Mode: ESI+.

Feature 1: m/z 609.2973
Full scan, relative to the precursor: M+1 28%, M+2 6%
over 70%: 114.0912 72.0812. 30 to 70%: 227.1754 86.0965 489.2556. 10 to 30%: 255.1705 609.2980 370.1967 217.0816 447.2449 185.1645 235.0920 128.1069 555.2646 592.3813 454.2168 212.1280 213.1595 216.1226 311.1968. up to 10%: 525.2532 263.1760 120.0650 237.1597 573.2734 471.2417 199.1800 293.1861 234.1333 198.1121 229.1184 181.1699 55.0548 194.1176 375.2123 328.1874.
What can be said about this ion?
Losses from the precursor: 3 H2O to 555.2646, C6H10O5 to 447.2449. By mass alone: 114.0912 C6H12NO+, 86.0965 C5H12N+, 72.0812 C4H10N+. Possible markers: 86.0965 (leucine or isoleucine immonium). Ranked ion formulas (unconfirmed): C25H45N4O13+ (96% of fragment height). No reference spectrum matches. Retention time: 369 s. Collision energy 30.

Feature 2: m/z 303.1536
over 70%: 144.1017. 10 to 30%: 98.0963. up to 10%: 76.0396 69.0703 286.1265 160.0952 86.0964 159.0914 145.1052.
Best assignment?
[M+H]+ of C16H19N3O3; probably trp-pro, NC(Cc1c[nH]c2ccccc12)C(=O)N1CCCC1C(=O)O or a near isomer. What was isolated is the M+1 isotope of that ion. The spectrum may be mixed. Retention time: 369 s. Collision energy 30.

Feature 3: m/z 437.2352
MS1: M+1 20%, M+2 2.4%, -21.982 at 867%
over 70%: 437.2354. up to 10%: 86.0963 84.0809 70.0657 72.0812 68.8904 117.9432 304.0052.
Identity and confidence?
By mass alone: 86.0963 C5H12N+, 84.0809 C5H10N+, 70.0657 C4H8N+. Possible markers: 86.0963 (leucine or isoleucine immonium), 84.0809 (lysine or pipecolate immonium), 70.0657 (proline immonium). Formula: undetermined. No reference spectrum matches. Retention time: 370 s. Collision energy 30.

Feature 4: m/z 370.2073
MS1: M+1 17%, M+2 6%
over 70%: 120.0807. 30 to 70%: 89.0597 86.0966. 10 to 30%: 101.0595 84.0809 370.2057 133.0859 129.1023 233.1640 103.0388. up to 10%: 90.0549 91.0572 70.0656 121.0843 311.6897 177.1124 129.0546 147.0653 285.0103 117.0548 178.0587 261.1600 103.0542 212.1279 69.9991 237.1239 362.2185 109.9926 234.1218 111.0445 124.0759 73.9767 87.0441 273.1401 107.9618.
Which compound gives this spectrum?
Ranked ion formulas (unconfirmed): C15H32NO9+ (72% of fragment height). Under C15H32NO9+: assigned ions: 103.0388 C4H7O3+, 101.0595 C5H9O2+, 89.0597 C4H9O2+. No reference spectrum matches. Retention time: 371 s. Collision energy 30.

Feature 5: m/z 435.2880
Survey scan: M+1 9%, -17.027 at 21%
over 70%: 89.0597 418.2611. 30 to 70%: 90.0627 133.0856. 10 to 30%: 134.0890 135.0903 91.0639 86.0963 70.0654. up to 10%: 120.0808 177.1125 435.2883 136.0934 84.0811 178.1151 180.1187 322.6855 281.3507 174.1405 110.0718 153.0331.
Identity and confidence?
Losses from the precursor: NH3 to 418.2611. By mass alone: 89.0597 C4H9O2+, 86.0963 C5H12N+, 70.0654 C4H8N+. Possible markers: 89.0597 (polyethylene glycol unit). Formula: undetermined. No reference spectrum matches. Retention time: 372 s. Collision energy 30.

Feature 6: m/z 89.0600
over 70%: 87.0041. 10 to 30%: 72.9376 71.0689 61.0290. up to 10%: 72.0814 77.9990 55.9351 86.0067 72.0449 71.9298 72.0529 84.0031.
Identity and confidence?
The ion is C4H9O2+. This scan alone may not settle the call. Some main peaks are unassigned, so the spectrum may be mixed. The spectrum may be mixed. Retention time: 372 s. Collision energy 30.

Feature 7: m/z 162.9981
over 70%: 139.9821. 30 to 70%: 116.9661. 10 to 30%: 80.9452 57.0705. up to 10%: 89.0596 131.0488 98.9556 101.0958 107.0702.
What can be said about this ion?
Reads as inorganic or metal-containing ion. The spectrum may be mixed. Retention time: 373 s. Collision energy 30.

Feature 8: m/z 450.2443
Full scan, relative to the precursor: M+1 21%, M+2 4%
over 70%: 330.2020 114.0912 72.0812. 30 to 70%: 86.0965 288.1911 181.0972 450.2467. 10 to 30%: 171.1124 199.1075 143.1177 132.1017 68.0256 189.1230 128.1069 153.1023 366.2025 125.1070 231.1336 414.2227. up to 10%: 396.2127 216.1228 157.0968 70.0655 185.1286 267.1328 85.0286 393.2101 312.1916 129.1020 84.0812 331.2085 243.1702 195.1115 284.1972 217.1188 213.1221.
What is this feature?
Losses from the precursor: 2 H2O to 414.2227, C6H10O5 to 288.1911. By mass alone: 114.0912 C6H12NO+, 86.0965 C5H12N+, 72.0812 C4H10N+. Possible markers: 86.0965 (leucine or isoleucine immonium). Ranked ion formulas (unconfirmed): C19H36N3O9+ (100% of fragment height). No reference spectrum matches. Retention time: 374 s. Collision energy 30.

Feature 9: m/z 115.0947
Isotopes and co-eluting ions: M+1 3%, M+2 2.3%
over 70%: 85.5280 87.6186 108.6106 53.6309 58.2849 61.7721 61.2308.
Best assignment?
Ion formula probably C6H12NO+. What was isolated is the M+1 isotope of that ion. Retention time: 375 s. Collision energy 30.

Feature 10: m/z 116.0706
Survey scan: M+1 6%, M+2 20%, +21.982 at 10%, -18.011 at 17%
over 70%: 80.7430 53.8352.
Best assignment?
Ion formula probably C5H10NO2+. This scan alone may not settle the call. Some main peaks are unassigned, so the spectrum may be mixed. Retention time: 375 s. Collision energy 30.

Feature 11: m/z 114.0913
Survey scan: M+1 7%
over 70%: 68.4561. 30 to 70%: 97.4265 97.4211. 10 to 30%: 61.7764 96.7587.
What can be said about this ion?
Ion formula probably C6H12NO+. This scan alone may not settle the call. Some main peaks are unassigned, so the spectrum may be mixed. Retention time: 377 s. Collision energy 30.

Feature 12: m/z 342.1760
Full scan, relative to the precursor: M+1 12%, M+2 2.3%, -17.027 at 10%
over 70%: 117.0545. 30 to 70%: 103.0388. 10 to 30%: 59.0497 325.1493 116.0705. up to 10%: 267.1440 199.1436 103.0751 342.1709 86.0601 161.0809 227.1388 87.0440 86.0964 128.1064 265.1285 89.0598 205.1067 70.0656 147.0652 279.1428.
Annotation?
Losses from the precursor: NH3 to 325.1493. Main product ions: 117.0545 C5H9O3+, 103.0388 C4H7O3+, 59.0497 C3H7O+. Tentatively COC(=O)COCCOCCOCCOCCOCC(=O)O (C13H24O9, [M+NH4]+). Retention time: 379 s. Collision energy 30.
Chance of each structure for C13H24O9 [M+NH4]+: COC(=O)COCCOCCOCCOCCOCC(=O)O, p=0.57 | other, p=0.43

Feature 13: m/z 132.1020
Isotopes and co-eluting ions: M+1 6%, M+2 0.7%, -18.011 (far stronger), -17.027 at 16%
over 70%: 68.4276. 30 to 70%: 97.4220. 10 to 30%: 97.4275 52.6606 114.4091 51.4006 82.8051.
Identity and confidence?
Ion formula probably C6H14NO2+. This scan alone may not settle the call. Some main peaks are unassigned, so the spectrum may be mixed. Retention time: 381 s. Collision energy 30.

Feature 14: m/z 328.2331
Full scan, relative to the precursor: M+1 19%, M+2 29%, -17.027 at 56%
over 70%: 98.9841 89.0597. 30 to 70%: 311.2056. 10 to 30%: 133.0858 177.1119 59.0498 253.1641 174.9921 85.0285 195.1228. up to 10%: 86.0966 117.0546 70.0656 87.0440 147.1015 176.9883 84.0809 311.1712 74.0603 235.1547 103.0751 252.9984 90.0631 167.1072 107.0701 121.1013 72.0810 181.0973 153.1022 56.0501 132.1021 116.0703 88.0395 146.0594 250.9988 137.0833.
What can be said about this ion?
Losses from the precursor: NH3 to 311.2056. Main product ions: 311.2056 C14H31O7+, 177.1119 C8H17O4+, 89.0597 C4H9O2+. Likely formula C14H30O7 ([M+NH4]+, ion C14H34NO7+). Retention time: 381 s. Collision energy 30.
Chance of each structure for C14H30O7 [M+NH4]+: OCCCOCCOCCOCCOCCOCCCO, p=0.08 | COCCOCCOCCOCCOCCOCCOC, p=0.08 | OCCCOCCCOCCOCCOCCOCCO (in silico), p=0.04 | CC(O)COC(C)COCCOCCOCCOCCO (in silico), p=0.03 | other, p=0.77

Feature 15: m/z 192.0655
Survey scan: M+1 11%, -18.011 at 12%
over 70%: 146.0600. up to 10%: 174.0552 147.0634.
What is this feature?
Losses from the precursor: CH2O2 to 146.0600. Peaks explained: 174.0552 C10H8NO2+, 146.0600 C9H8NO+. Likely (2-oxo-2,3-dihydro-1H-indol-3-yl)acetic acid, O=C(O)CC1C(O)=Nc2ccccc21 (C10H9NO3, [M+H]+). Class: Indoles and derivatives. Retention time: 382 s. Collision energy 30.
Chance of each structure for C10H9NO3 [M+H]+: (2-oxo-2,3-dihydro-1H-indol-3-yl)acetic acid, O=C(O)CC1C(O)=Nc2ccccc21, p=0.78 | 4-hydroxy-1,2-dihydroquinoline-2-carboxylic acid, O=C(O)C1C=C(O)c2ccccc2N1, p=0.03 | other, p=0.19

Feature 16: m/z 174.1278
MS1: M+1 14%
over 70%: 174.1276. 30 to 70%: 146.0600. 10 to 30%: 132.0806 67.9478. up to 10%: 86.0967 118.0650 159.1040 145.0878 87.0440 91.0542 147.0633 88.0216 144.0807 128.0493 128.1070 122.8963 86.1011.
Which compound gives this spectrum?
Losses from the precursor: C3H6 to 132.0806, C4H8 to 118.0650. The ion is C12H16N+. Retention time: 383 s. Collision energy 30.

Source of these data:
MS platform: Thermo Scientific Q Exactive Plus
